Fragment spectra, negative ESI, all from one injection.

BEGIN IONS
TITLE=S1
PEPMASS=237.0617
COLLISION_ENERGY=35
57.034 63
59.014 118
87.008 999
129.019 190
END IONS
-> [M-H]- of C8H14O8; best candidate, uncertain: O=C(O)C(=O)CC(O)C(O)C(O)C(O)CO. (p = 0.52). RT = 5.8 min.
Fragment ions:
  m/z 57.034 C3H5O-
  m/z 59.014 C2H3O2-
  m/z 87.008 C3H3O3-
  m/z 129.019 C5H5O4-
Chance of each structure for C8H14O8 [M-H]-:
  52% O=C(O)C(=O)CC(O)C(O)C(O)C(O)CO
  26% 3-Deoxy-manno-oct-2-ulosonic acid, O=C(O)C1(O)CC(O)C(O)C(C(O)CO)O1
  22% other

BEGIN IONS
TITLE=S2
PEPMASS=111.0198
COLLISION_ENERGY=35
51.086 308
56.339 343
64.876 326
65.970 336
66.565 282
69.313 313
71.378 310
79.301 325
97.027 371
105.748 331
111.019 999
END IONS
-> Reads as inorganic or metal-containing ion. This scan alone may not settle the call. (p = 0.78) The spectrum may be mixed. RT = 5.8 min

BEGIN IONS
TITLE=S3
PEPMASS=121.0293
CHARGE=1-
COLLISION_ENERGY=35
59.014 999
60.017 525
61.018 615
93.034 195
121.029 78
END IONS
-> Likely formula C7H6O2 ([M-H]-, ion C7H5O2-). RT = 5.8 min

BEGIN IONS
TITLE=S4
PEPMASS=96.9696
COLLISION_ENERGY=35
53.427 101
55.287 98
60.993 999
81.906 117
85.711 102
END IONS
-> Best ion formula, uncertain: CH2ClO3-. This scan alone may not settle the call. (p = 0.88). RT = 5.8 min.
Fragment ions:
  m/z 60.993 CHO3-

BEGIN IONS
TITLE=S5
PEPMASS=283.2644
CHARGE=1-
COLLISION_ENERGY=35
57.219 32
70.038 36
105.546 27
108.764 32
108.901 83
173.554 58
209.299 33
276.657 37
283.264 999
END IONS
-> Best ion formula, uncertain: C18H35O2-. This scan alone may not settle the call. RT = 5.9 min

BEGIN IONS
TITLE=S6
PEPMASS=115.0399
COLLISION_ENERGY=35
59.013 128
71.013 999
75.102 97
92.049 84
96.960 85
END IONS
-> Likely formula C5H8O3 ([M-H]-, ion C5H7O3-). (p = 0.85) The spectrum may be mixed. RT = 5.8 min.
Fragment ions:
  m/z 59.013 C2H3O2-
  m/z 71.013 C3H3O2-
Chance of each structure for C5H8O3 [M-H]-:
  25% Hydroxyethyl acrylate, C=CC(=O)OCCO
  6% 2-Oxopentanoic acid, CCCC(=O)C(=O)O
  69% other

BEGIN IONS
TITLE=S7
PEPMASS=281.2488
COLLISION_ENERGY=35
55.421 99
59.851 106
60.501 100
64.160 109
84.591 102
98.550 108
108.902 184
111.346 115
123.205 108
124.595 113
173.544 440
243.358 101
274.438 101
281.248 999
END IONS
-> Best ion formula, uncertain: C18H33O2-. This scan alone may not settle the call. Some main peaks are unassigned, so the spectrum may be mixed. RT = 5.8 min

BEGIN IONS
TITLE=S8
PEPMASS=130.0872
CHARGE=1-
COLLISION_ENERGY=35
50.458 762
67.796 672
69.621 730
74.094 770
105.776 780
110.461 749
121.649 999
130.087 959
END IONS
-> Best ion formula, uncertain: C6H12NO2-. This scan alone may not settle the call. Some main peaks are unassigned, so the spectrum may be mixed. RT = 5.8 min

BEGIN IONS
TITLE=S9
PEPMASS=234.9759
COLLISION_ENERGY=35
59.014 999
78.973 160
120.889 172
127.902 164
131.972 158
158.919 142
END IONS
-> Reads as inorganic or metal-containing ion. (p = 0.65). RT = 5.8 min

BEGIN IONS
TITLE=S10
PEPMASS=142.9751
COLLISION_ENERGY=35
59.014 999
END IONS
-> Best ion formula, uncertain: C2H4ClO5-. This ion alone may not settle the call. (p = 0.84) The spectrum may be mixed. RT = 5.8 min

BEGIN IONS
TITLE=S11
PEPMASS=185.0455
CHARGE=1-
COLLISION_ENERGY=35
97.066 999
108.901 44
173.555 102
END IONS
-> Likely formula C8H10O5 ([M-H]-, ion C8H9O5-). (p = 0.97). RT = 5.8 min.
Fragment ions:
  m/z 97.066 C6H9O-
Chance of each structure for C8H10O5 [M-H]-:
  10% 3-(2-hydroxy-4-methyl-5-oxo-2H-furan-3-yl)propanoic acid, CC1=C(CCC(=O)O)C(O)OC1=O
  90% other

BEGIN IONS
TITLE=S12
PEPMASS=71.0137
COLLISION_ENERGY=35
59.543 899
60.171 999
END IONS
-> The ion is C3H3O2-. May be an in-source fragment. Some main peaks are unassigned, so the spectrum may be mixed. RT = 5.8 min

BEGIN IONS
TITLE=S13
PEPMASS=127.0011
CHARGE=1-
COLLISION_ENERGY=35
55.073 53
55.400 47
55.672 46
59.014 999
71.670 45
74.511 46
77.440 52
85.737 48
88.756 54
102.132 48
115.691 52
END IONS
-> Likely Glyceric acid, O=C(O)C(O)CO (C3H6O4, [M+Na-2H]-). This ion alone may not settle the call. (p = 0.70). RT = 5.8 min.
Fragment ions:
  m/z 59.014 C2H3O2- acetate or sugar cross-ring ion

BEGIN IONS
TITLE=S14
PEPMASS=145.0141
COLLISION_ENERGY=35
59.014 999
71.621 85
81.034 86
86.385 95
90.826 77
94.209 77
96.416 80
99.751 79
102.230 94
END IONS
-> The ion is C5H5O5-. This scan alone may not settle the call. (p = 0.98) The spectrum may be mixed. RT = 5.8 min.
Fragment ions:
  m/z 59.014 C2H3O2-

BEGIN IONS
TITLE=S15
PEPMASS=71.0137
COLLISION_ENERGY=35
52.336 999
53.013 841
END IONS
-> The ion is C3H3O2-. May be an in-source fragment. Some main peaks are unassigned, so the spectrum may be mixed. RT = 5.7 min

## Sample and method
Species: Vibrio cholerae
MS platform: Thermo Fusion Orbitrap
Material: bacterial cells
Method: hilic neg
Strain: N16961 background
Project: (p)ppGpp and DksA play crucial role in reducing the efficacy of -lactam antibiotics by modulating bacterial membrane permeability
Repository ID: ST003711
